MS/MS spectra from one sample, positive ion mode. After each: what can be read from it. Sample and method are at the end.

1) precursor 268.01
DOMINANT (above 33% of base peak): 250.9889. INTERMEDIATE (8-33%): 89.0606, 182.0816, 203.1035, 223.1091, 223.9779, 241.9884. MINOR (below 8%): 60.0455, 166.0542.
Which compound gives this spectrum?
Likely inorganic or metal-containing ion. Elutes at 631 s.

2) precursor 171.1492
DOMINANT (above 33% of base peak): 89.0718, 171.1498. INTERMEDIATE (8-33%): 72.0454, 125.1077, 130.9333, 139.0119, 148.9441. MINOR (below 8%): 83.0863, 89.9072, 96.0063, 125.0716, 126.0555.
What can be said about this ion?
By mass alone: 125.1077 C7H13N2+, 89.0718 C3H9N2O+, 83.0863 C6H11+, 72.0454 C3H6NO+. Elutes at 634 s.

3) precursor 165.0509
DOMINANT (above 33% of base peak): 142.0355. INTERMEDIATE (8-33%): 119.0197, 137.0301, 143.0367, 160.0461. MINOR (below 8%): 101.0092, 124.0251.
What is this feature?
Probably not a sample metabolite as such: magnesium adduct ion, MgC6H9N2O2+. Elutes at 635 s.

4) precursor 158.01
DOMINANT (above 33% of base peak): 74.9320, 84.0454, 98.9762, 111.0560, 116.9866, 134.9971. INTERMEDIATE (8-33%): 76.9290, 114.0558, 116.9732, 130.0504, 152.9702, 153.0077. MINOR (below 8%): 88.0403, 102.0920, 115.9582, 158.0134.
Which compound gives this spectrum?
Likely inorganic or metal-containing ion. A better scan would help confirm this. Elutes at 638 s.

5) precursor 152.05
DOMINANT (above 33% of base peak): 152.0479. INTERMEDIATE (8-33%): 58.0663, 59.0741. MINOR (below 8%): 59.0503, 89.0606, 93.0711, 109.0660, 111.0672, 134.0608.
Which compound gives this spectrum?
By mass alone: 89.0606 C4H9O2+. Possible markers: 89.0606 (polyethylene glycol unit). Elutes at 641 s.

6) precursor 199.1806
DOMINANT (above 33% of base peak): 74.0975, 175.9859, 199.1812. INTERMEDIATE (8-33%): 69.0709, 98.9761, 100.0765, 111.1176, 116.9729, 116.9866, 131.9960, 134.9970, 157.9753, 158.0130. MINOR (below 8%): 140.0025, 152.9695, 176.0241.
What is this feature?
By mass alone: 111.1176 C8H15+, 100.0765 C5H10NO+, 74.0975 C4H12N+, 69.0709 C5H9+. Elutes at 642 s.

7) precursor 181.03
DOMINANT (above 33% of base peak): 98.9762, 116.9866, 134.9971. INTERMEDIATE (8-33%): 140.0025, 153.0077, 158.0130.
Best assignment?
Probably not a sample metabolite as such: calcium adduct ion, CaC9H10Na+. Elutes at 642 s.

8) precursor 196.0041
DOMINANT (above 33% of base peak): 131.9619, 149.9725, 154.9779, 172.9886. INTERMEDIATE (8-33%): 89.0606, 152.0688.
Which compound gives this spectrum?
Likely inorganic or metal-containing ion. Elutes at 643 s.

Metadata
Sample origin: Avena barbata
MS platform: Q Exactive
Preparation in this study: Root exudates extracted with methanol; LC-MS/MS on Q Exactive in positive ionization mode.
Method: positive mode, MS/MS, Q Exactive
Setting: hydroponic culture
Time: 9 weeks
Extract: methanol
Material: root exudate
Study: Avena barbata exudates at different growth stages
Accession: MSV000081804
